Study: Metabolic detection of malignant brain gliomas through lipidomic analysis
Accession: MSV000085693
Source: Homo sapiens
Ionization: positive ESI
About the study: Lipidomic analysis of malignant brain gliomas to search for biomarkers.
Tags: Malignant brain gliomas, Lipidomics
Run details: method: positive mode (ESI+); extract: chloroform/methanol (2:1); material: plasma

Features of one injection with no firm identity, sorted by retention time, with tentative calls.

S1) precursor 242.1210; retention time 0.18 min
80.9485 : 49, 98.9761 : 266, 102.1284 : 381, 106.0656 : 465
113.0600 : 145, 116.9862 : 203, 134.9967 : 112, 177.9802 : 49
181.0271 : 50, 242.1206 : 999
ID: Small ions: 113.0600 C6H9O2+, 106.0656 C7H8N+, 102.1284 C6H16N+.

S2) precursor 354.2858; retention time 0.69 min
59.0501 : 203 = C3H7O+, 80.9486 : 182, 82.9457 : 663, 87.0447 : 113 = C4H7O2+
90.9773 : 135, 103.0760 : 999 = C5H11O2+, 158.9644 : 143, 180.9042 : 61
205.0683 : 52, 218.9203 : 52
ID: Tentatively CCCCOCCOCCOCOCCOCCOCCCC (C17H36O6, [M+NH4]+). Estimated probability 0.60.
Chance of each structure for C17H36O6 [M+NH4]+: 0.60 CCCCOCCOCCOCOCCOCCOCCCC; 0.40 not listed

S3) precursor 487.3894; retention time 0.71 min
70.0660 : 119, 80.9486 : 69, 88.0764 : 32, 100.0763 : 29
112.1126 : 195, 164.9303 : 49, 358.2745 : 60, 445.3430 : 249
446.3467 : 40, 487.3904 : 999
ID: The ion is C30H51N2O3+.

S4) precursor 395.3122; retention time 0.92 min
57.0709 : 21, 59.0613 : 999 = C2H7N2+, 303.1900 : 40, 377.2633 : 471
378.2660 : 139
ID: Best ion formula, uncertain: C19H43N2O6+. Another ion of the same compound would help confirm this. Estimated probability 0.81.

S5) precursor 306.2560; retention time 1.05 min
57.0708 : 38 = C4H9+, 58.0661 : 11 = C3H8N+, 71.0863 : 25 = C5H11+, 84.0815 : 71 = C5H10N+
85.1019 : 10 = C6H13+, 120.0578 : 89 = C5H11ClN+, 136.0527 : 16 = C5H11ClNO+, 138.0682 : 158 = C5H13ClNO+
214.2528 : 5, 306.2563 : 999 = C17H37ClNO+ (precursor)
ID: Likely (3-chloro-2-hydroxypropyl)-dodecyl-dimethylazanium, CCCCCCCCCCCC[N+](C)(C)CC(O)CCl or a close isomer (C17H37ClNO, [M]+). Estimated probability 0.72.
Chance of each structure for C17H37ClNO [M]+: 0.72 (3-chloro-2-hydroxypropyl)-dodecyl-dimethylazanium, CCCCCCCCCCCC[N+](C)(C)CC(O)CCl; 0.28 not listed

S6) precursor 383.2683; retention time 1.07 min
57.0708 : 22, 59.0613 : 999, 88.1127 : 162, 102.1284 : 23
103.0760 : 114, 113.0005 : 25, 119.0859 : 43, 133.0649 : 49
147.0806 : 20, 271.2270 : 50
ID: Small ions: 103.0760 C5H11O2+, 88.1127 C5H14N+.

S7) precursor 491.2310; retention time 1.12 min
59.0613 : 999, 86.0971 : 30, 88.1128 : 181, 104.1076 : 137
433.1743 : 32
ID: Small ions: 104.1076 C5H14NO+, 88.1128 C5H14N+.

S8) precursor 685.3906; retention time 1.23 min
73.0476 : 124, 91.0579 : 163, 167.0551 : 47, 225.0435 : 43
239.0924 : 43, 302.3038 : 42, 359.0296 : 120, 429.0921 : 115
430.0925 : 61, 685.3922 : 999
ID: Likely siloxane background ion. Estimated probability 0.95.

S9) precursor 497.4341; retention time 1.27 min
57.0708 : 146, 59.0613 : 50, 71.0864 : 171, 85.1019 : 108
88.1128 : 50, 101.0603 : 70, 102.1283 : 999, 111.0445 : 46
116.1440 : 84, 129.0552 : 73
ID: Small ions: 129.0552 C6H9O3+, 116.1440 C7H18N+, 102.1283 C6H16N+, 101.0603 C5H9O2+, 88.1128 C5H14N+, 85.1019 C6H13+, 71.0864 C5H11+.

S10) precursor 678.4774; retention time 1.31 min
71.0863 : 429 = C5H11+, 87.0447 : 186 = C4H7O2+, 89.0604 : 999 = C4H9O2+, 121.0652 : 215 = C8H9O+
133.0862 : 541 = C6H13O3+, 177.1125 : 171 = C8H17O4+, 247.2059 : 233 = C17H27O+, 291.2322 : 256
661.4528 : 338, 678.4794 : 445 = C35H68NO11+ (precursor)
ID: [M+NH4]+ of C35H64O11; a weak lead is CC(C)CCCCCCc1ccc(OCCOCCOCCOCCOCCOCCOCCOCCOCCOCCO)cc1 or something close to it. Class: Phenol ethers. Estimated probability 0.52.
Chance of each structure for C35H64O11 [M+NH4]+: 0.29 CCCCCCCCCc1ccc(OCCOCCOCCOCCOCCOCCOCCOCCOCCOCCO)cc1; 0.14 CCCCCCC(C)(C)c1ccc(OCCOCCOCCOCCOCCOCCOCCOCCOCCOCCO)cc1; 0.06 CC(C)C(C)CC(C)(C)c1ccc(OCCOCCOCCOCCOCCOCCOCCOCCOCCOCCO)cc1; 0.03 CC(C)CCCCCCc1ccc(OCCOCCOCCOCCOCCOCCOCCOCCOCCOCCO)cc1; 0.48 not listed

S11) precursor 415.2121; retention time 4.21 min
55.9321 : 30, 59.0614 : 29, 62.9672 : 28, 82.9186 : 31
92.0841 : 114, 119.0860 : 999 = C9H11+, 209.9432 : 37, 347.1930 : 35
ID: Best ion formula, uncertain: C24H31O6+. Estimated probability 0.86.
Chance of each structure: 0.30 Schizandrin, COc1cc2c(c(OC)c1OC)-c1c(cc(OC)c(OC)c1OC)CC(C)(O)C(C)C2 as [M+H-H2O]+; 0.06 Dimethyldibenzylidene sorbitol, Cc1ccc(C2OC3COC(c4ccc(C)c(C)c4)OC3C(C(O)CO)O2)cc1C as [M+H]+; 0.03 CCc1ccc(C2OC3COC(c4ccc(CC)cc4)OC3C(C(O)CO)O2)cc1 as [M+H]+; 0.61 not listed

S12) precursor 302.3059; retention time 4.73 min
59.0613 : 143, 88.0762 : 102 = C4H10NO+, 88.1128 : 106 = C5H14N+, 102.0921 : 71 = C5H12NO+
102.1284 : 97 = C6H16N+, 106.0861 : 85 = C4H12NO2+, 158.0622 : 67, 209.0357 : 56
288.1187 : 70, 302.3056 : 999 = C18H40NO2+ (precursor)
ID: The ion is C18H40NO2+. Estimated probability 0.98.
Chance of each structure for C18H36O2 [M+NH4]+: 0.30 stearic acid, CCCCCCCCCCCCCCCCCC(=O)O; 0.70 not listed

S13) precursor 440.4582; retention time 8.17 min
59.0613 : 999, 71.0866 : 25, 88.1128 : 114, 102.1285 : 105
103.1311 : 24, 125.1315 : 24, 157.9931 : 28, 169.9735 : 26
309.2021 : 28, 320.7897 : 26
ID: Small ions: 102.1285 C6H16N+, 88.1128 C5H14N+.

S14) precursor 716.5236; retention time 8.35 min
67.0551 : 244 = C5H7+, 71.0864 : 169 = C5H11+, 81.0708 : 261 = C6H9+, 83.0863 : 73 = C6H11+
86.0973 : 74 = C5H12N+, 95.0861 : 295 = C7H11+, 109.1019 : 122 = C8H13+, 184.0737 : 675 = C5H15NO4P+
575.5038 : 999, 576.5096 : 283
ID: The ion is C39H75NO8P+. Class: Glycerophospholipids. Estimated probability 1.00.

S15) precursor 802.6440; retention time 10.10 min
59.0613 : 90 = C2H7N2+, 86.0973 : 124 = C5H12N+, 125.0005 : 56 = C2H6O4P+, 153.0655 : 23
184.0737 : 999 = C5H15NO4P+, 189.9442 : 23, 413.2664 : 48, 418.0351 : 24
744.5893 : 141, 745.5826 : 34
ID: Tentatively the lipid SM 39:3;O3 (C44H85N2O7P, [M+NH4]+). Estimated probability 0.60.
